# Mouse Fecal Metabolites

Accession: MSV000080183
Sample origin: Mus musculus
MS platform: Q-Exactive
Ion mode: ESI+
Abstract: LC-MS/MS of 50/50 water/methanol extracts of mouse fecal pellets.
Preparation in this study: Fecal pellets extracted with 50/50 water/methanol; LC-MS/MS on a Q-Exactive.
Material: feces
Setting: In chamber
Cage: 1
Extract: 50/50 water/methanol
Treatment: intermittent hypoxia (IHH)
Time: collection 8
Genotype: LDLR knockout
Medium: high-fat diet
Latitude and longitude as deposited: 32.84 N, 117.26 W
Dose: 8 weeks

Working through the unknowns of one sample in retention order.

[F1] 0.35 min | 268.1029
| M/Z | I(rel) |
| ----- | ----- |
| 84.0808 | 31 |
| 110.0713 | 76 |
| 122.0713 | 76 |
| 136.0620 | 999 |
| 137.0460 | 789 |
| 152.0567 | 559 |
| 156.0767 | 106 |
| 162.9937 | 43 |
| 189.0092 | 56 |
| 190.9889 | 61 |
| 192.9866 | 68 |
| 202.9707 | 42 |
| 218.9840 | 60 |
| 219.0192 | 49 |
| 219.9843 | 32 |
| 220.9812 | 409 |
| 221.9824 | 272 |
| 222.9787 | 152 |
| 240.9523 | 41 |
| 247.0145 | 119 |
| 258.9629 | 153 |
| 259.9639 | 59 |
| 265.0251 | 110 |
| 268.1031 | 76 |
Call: Best ion formula, uncertain: C10H14N5O4+. (p = 0.84).
Peak formulas, by exact mass: 110.0713 = C5H8N3+; 122.0713 = C6H8N3+; 136.0620 = C5H6N5+; 137.0460 = C5H5N4O+; 152.0567 = C5H6N5O+; 156.0767 = C6H10N3O2+; 268.1031 = C10H14N5O4+ precursor
Candidates for C10H13N5O4 [M+H]+, with the chance of each: 22% Adenosine, Nc1ncnc2c1ncn2C1OC(CO)C(O)C1O; 78% other

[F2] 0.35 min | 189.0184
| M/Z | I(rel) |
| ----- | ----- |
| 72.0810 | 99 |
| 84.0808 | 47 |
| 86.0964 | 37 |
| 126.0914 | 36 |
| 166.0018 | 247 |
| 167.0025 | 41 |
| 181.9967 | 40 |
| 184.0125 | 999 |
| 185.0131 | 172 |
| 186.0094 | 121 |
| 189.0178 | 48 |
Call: Best ion formula, uncertain: C5H10NaO4S+. Another ion of the same compound would help confirm this. Some main peaks are unassigned, so the spectrum may be mixed.

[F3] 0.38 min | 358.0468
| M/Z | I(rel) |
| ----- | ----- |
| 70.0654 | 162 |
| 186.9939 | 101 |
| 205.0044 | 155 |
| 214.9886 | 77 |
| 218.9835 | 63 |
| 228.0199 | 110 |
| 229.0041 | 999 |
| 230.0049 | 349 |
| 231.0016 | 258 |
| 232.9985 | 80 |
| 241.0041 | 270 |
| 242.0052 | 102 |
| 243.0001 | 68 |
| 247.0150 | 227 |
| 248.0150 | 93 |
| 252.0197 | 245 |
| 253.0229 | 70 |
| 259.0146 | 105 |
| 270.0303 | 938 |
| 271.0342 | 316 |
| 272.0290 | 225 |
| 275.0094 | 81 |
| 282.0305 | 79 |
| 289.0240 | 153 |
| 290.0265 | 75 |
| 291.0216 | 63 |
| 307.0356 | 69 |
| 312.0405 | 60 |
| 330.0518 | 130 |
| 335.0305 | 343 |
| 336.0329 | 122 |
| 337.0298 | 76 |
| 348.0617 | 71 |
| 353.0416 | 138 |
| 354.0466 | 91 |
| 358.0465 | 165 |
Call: Precursor loses CO to 330.0518, C5H7NO3 to 229.0041. Low-mass fragments fit 70.0654 C4H8N+. Possible markers: 70.0654 (proline immonium).

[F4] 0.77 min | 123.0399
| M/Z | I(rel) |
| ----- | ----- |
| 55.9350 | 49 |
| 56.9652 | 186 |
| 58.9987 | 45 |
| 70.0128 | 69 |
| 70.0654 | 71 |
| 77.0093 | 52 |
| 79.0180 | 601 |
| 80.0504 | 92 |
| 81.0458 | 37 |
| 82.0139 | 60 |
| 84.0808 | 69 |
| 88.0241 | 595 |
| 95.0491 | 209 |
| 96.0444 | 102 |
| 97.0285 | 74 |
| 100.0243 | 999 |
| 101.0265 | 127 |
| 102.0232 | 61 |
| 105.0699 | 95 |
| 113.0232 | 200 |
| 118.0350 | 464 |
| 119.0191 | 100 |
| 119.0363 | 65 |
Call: Probably not a sample metabolite as such: magnesium adduct ion, MgC4H7N2O+. This scan alone may not settle the call. (p = 0.71)

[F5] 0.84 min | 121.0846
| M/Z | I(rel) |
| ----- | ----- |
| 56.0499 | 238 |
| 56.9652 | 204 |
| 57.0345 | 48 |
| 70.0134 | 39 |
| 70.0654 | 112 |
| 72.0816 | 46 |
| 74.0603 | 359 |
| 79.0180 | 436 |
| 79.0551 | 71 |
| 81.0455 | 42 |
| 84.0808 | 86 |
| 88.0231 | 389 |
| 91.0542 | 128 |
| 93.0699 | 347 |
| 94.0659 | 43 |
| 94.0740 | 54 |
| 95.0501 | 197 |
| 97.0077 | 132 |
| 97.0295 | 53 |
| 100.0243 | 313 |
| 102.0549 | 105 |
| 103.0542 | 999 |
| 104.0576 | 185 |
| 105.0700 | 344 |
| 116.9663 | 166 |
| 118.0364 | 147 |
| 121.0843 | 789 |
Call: Low-mass fragments fit 84.0808 C5H10N+, 74.0603 C3H8NO+, 70.0654 C4H8N+.

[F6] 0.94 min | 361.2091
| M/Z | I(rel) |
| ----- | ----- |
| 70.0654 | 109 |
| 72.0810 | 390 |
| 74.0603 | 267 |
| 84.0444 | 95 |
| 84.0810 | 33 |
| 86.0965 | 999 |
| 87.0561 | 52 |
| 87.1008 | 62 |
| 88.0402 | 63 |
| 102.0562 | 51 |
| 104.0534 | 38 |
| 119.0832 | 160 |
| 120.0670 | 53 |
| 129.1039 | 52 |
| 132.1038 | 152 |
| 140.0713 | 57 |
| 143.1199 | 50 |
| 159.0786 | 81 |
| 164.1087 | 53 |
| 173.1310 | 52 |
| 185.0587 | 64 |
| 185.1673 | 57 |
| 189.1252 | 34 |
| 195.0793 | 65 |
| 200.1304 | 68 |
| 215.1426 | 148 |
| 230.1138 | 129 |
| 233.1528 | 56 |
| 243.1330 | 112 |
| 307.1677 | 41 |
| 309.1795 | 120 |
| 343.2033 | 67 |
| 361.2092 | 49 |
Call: Ion C15H29N4O6+, likely [M+H]+ of C15H28N4O6; structure open. (p = 0.76).
Peak formulas, by exact mass: 70.0654 = C4H8N+; 72.0810 = C4H10N+; 74.0603 = C3H8NO+; 84.0444 = C4H6NO+; 86.0965 = C5H12N+; 87.0561 = C3H7N2O+; 88.0402 = C3H6NO2+; 140.0713 = C7H10NO2+; 215.1426 = C13H17N3+•; 230.1138 = C9H16N3O4+; 243.1330 = C11H19N2O4+; 361.2092 = C15H29N4O6+ precursor

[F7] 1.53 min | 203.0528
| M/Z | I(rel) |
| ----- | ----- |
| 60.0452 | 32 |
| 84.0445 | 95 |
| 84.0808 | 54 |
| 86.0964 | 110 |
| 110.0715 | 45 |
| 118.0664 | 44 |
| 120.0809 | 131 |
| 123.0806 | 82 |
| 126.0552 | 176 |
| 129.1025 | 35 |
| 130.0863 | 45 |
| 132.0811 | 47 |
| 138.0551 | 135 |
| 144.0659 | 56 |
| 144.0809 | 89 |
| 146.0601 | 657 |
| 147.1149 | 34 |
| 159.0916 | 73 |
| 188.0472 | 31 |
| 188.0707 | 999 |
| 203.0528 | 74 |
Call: Probably not a sample metabolite as such: calcium adduct ion, CaC6H15N2OS+. (p = 0.57)

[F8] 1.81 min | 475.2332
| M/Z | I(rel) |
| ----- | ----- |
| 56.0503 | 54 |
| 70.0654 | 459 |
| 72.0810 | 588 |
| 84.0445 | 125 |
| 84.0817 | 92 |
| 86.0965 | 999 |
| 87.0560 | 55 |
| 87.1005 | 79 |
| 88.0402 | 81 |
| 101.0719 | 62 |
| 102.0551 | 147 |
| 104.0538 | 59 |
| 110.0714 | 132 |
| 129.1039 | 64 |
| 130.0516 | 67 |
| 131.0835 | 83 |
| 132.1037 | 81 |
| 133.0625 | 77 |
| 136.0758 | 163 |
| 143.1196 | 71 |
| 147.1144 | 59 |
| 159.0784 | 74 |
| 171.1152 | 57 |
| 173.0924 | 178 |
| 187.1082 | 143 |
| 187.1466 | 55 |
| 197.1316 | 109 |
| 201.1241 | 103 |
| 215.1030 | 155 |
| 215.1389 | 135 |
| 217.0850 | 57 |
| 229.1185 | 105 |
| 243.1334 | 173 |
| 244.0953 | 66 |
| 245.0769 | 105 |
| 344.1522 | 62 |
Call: Low-mass fragments fit 102.0551 C4H8NO2+, 101.0719 C4H9N2O+, 88.0402 C3H6NO2+, 87.0560 C3H7N2O+, 86.0965 C5H12N+, 84.0817 C5H10N+, 84.0445 C4H6NO+, 72.0810 C4H10N+, 70.0654 C4H8N+, 56.0503 C3H6N+. Possible markers: 86.0965 (leucine or isoleucine immonium), 70.0654 (proline immonium).

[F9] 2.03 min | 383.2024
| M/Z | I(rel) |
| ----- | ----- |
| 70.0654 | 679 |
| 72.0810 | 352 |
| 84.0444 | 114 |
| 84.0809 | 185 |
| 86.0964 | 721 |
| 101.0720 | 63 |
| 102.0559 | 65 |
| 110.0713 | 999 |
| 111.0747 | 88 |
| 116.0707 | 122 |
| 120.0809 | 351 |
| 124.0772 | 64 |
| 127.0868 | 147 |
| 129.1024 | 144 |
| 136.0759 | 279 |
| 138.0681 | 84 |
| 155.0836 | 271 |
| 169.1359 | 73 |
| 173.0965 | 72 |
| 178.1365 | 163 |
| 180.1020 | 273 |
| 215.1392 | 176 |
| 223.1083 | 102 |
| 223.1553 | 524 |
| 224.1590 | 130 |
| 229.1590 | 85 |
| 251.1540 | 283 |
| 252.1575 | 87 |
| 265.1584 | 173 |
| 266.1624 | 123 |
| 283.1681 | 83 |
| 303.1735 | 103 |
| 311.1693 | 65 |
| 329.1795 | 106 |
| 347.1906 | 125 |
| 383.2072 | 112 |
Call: Low-mass fragments fit 120.0809 C8H10N+, 116.0707 C5H10NO2+, 102.0559 C4H8NO2+, 101.0720 C4H9N2O+, 86.0964 C5H12N+, 84.0809 C5H10N+, 84.0444 C4H6NO+, 72.0810 C4H10N+, 70.0654 C4H8N+. Possible markers: 120.0809 (phenylalanine immonium), 86.0964 (leucine or isoleucine immonium), 84.0809 (lysine or pipecolate immonium).

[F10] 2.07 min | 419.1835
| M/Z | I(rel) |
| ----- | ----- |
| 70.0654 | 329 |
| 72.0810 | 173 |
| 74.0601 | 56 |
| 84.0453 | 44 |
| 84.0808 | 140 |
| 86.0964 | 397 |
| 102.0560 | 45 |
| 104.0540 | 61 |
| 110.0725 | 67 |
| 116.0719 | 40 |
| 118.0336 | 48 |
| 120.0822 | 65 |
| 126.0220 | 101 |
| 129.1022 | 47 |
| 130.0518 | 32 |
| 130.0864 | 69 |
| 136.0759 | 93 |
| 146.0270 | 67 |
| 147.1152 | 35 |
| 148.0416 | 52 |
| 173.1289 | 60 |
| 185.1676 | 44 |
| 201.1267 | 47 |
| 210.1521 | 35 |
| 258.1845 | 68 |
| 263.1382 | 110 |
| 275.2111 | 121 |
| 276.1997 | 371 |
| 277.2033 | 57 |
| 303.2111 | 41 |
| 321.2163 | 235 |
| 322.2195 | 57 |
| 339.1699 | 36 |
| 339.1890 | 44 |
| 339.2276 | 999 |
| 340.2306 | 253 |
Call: Precursor loses SO3 to 339.2276. Low-mass fragments fit 86.0964 C5H12N+, 84.0808 C5H10N+, 74.0601 C3H8NO+, 72.0810 C4H10N+, 70.0654 C4H8N+. Possible markers: 86.0964 (leucine or isoleucine immonium), 70.0654 (proline immonium). Ranked ion formulas (unconfirmed): C18H31N2O7S+ 0.09.

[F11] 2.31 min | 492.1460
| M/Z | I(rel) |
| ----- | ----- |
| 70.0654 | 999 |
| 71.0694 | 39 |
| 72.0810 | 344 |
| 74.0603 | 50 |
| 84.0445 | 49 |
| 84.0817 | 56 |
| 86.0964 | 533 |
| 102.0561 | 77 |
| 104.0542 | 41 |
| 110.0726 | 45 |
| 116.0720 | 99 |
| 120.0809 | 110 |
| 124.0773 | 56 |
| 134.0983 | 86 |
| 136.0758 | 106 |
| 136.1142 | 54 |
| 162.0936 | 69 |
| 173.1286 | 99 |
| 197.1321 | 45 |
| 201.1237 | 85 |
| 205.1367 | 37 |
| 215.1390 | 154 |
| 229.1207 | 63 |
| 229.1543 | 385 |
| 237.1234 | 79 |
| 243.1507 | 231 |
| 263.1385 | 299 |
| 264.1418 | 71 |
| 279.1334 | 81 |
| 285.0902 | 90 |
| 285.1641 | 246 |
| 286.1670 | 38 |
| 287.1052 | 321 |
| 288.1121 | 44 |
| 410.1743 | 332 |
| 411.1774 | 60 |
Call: Low-mass fragments fit 120.0809 C8H10N+, 102.0561 C4H8NO2+, 86.0964 C5H12N+, 84.0817 C5H10N+, 74.0603 C3H8NO+, 72.0810 C4H10N+, 70.0654 C4H8N+. Possible markers: 86.0964 (leucine or isoleucine immonium), 70.0654 (proline immonium).

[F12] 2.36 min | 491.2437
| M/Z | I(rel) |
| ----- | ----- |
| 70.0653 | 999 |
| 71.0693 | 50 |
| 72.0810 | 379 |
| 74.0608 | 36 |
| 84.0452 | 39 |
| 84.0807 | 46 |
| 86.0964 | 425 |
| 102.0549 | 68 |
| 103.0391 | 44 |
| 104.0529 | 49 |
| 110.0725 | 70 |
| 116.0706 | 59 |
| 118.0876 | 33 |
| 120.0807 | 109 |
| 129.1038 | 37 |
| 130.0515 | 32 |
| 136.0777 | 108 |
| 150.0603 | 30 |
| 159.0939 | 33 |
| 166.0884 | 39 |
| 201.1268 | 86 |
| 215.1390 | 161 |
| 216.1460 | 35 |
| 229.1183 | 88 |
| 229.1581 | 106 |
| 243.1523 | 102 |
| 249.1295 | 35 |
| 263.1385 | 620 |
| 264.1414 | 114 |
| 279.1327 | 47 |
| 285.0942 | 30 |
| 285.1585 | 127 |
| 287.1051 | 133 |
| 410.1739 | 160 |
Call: Low-mass fragments fit 120.0807 C8H10N+, 116.0706 C5H10NO2+, 102.0549 C4H8NO2+, 86.0964 C5H12N+, 72.0810 C4H10N+, 70.0653 C4H8N+. Possible markers: 86.0964 (leucine or isoleucine immonium), 70.0653 (proline immonium).

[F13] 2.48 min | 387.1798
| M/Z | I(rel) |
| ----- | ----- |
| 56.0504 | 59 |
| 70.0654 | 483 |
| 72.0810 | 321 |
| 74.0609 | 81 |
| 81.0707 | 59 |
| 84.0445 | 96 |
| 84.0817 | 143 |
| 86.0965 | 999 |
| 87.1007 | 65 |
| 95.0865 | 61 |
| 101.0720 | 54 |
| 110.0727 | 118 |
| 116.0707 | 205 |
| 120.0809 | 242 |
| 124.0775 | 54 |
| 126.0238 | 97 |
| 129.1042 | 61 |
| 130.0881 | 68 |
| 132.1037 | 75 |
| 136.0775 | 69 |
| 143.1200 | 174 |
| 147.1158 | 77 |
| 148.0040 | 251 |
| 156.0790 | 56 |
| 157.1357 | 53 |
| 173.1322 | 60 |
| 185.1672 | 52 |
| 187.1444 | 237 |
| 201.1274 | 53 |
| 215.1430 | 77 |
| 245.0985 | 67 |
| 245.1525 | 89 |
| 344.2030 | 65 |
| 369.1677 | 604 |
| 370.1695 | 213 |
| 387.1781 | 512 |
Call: Low-mass fragments fit 173.1322 C13H17+, 120.0809 C8H10N+, 116.0707 C5H10NO2+, 101.0720 C4H9N2O+, 95.0865 C7H11+, 86.0965 C5H12N+, 84.0817 C5H10N+, 84.0445 C4H6NO+, 81.0707 C6H9+, 74.0609 C3H8NO+, 72.0810 C4H10N+, 70.0654 C4H8N+, 56.0504 C3H6N+. Possible markers: 120.0809 (phenylalanine immonium), 86.0965 (leucine or isoleucine immonium), 70.0654 (proline immonium).

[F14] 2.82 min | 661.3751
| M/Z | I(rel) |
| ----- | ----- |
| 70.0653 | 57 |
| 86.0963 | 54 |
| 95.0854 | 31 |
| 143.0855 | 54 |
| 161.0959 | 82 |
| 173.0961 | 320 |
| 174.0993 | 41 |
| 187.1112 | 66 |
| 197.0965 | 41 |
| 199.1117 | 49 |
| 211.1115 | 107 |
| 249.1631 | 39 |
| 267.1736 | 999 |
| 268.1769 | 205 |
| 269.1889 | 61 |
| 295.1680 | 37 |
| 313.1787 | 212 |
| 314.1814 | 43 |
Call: Low-mass fragments fit 143.0855 C11H11+, 86.0963 C5H12N+, 70.0653 C4H8N+.

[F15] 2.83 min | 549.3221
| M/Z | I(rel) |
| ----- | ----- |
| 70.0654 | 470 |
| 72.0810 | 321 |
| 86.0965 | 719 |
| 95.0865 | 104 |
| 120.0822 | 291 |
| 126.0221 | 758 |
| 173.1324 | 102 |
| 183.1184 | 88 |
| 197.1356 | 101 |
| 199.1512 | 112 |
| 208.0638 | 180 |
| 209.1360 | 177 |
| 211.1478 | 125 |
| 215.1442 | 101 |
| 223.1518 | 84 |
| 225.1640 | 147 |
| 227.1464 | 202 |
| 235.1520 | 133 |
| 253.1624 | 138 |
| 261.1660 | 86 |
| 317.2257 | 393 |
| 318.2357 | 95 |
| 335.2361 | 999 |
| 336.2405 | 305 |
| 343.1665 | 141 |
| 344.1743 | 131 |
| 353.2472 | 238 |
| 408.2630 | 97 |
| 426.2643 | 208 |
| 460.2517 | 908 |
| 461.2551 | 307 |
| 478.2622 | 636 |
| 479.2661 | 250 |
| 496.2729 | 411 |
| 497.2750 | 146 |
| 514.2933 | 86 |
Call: Best ion formula, uncertain: C26H49N2O8S+. Another ion of the same compound would help confirm this. (p = 0.73).
Peak formulas, by exact mass: 70.0654 = C4H8N+; 72.0810 = C4H10N+; 86.0965 = C5H12N+; 95.0865 = C7H11+; 126.0221 = C2H8NO3S+; 173.1324 = C13H17+; 197.1356 = C12H21S+; 199.1512 = C12H23S+; 208.0638 = C7H14NO4S+; 209.1360 = C13H21S+; 211.1478 = C16H19+; 215.1442 = C15H19O+; 223.1518 = C14H23S+; 225.1640 = C17H21+; 227.1464 = C13H23OS+; 235.1520 = C15H23S+; 253.1624 = C15H25OS+; 261.1660 = C17H25S+; 317.2257 = C16H33N2O2S+; 344.1743 = C13H30NO7S+; 460.2517 = C26H38NO4S+ (H11NO4 lost); 478.2622 = C26H40NO5S+ (H9NO3 lost); 496.2729 = C26H42NO6S+ (2 H2O + NH3 lost)

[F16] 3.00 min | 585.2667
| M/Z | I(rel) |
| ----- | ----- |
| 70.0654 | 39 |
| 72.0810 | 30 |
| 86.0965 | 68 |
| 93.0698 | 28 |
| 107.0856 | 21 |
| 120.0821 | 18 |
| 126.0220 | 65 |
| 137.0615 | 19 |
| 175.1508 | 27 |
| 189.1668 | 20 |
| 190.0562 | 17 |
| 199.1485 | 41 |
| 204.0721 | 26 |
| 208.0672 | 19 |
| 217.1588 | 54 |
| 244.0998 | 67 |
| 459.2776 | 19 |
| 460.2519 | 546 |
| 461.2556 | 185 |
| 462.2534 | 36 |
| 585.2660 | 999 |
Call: Low-mass fragments fit 93.0698 C7H9+, 86.0965 C5H12N+, 72.0810 C4H10N+, 70.0654 C4H8N+.
